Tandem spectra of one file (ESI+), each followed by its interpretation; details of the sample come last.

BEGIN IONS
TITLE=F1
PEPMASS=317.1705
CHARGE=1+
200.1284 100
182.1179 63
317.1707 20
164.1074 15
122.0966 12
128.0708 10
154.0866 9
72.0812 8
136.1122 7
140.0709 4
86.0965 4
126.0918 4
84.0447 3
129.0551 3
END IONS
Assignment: Likely formula C14H24N2O6 ([M+H]+, ion C14H25N2O6+). Estimated probability 0.82. RT 355 s.
Ranked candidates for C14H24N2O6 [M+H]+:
  O=C(O)CCC(=O)NCCCCCCNC(=O)CCC(=O)O, p=43%
  other, p=57%
Annotated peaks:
  72.0812: C4H10N+
  122.0966: C8H12N+ (loss of C6H13NO6)
  128.0708: C6H10NO2+ (loss of C8H15NO4)
  136.1122: C9H14N+ (loss of C5H11NO6)
  140.0709: C7H10NO2+ (loss of C7H15NO4)
  154.0866: C8H12NO2+ (loss of C6H13NO4)
  164.1074: C10H14NO+ (loss of C4H11NO5)
  182.1179: C10H16NO2+ (loss of C4H9NO4)
  200.1284: C10H18NO3+ (loss of C4H7NO3)
  317.1707: precursor

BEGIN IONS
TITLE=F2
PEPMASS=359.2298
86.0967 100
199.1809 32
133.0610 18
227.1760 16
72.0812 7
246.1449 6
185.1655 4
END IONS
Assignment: [M+H]+ of C16H30N4O5; a weak lead is Ile-Leu-Asn, CCC(C)C(N)C(=O)NC(CC(C)C)C(=O)NC(CC(N)=O)C(=O)O or something close to it. Likely class: Polypeptides. Estimated probability 0.51. RT 401 s.
Ranked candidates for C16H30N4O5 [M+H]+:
  Ile-Leu-Asn, CCC(C)C(N)C(=O)NC(CC(C)C)C(=O)NC(CC(N)=O)C(=O)O, p=9%
  Leu-Leu-Asn, CC(C)CC(N)C(=O)NC(CC(C)C)C(=O)NC(CC(N)=O)C(=O)O, p=6%
  Leu-Ile-Asn, CCC(C)C(NC(=O)C(N)CC(C)C)C(=O)NC(CC(N)=O)C(=O)O, p=5%
  Ile-Ile-Asn, CCC(C)C(N)C(=O)NC(C(=O)NC(CC(N)=O)C(=O)O)C(C)CC, p=5%
  other, p=75%
Annotated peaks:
  72.0812: C4H10N+
  86.0967: C5H12N+
  133.0610: C4H9N2O3+
  199.1809: C11H23N2O+ (loss of C5H8N2O4)
  227.1760: C12H23N2O2+ (loss of C4H8N2O3)
  246.1449: C10H20N3O4+ (loss of C6H11NO)

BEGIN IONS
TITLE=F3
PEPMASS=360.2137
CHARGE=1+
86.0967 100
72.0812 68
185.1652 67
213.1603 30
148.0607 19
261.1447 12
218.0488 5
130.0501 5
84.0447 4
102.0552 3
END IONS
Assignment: [M+H]+ of C16H29N3O6; a weak lead is Ile-Val-Glu, CCC(C)C(N)C(=O)NC(C(=O)NC(CCC(=O)O)C(=O)O)C(C)C or something close to it. Likely class: Polypeptides. Estimated probability 0.52. RT 403 s.
Ranked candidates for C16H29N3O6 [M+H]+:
  Ile-Val-Glu, CCC(C)C(N)C(=O)NC(C(=O)NC(CCC(=O)O)C(=O)O)C(C)C, p=29%
  Leu-Val-Glu, CC(C)CC(N)C(=O)NC(C(=O)NC(CCC(=O)O)C(=O)O)C(C)C, p=6%
  Val-Ile-Glu, CCC(C)C(NC(=O)C(N)C(C)C)C(=O)NC(CCC(=O)O)C(=O)O, p=4%
  other, p=61%
Annotated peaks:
  72.0812: C4H10N+
  86.0967: C5H12N+
  130.0501: C5H8NO3+
  148.0607: C5H10NO4+
  185.1652: C10H21N2O+ (loss of C6H9NO5)
  213.1603: C11H21N2O2+ (loss of C5H9NO4)
  261.1447: C11H21N2O5+ (loss of C5H9NO)

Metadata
Organism or sample type: Solanum lycopersicum
Mass spectrometer: Q Exactive
Sample: extract: methanol-water (1:1); method: Scherzo column, positive ESI, Q Exactive; material: Endocarp
Title: Tomato Endophyte Positive Mode
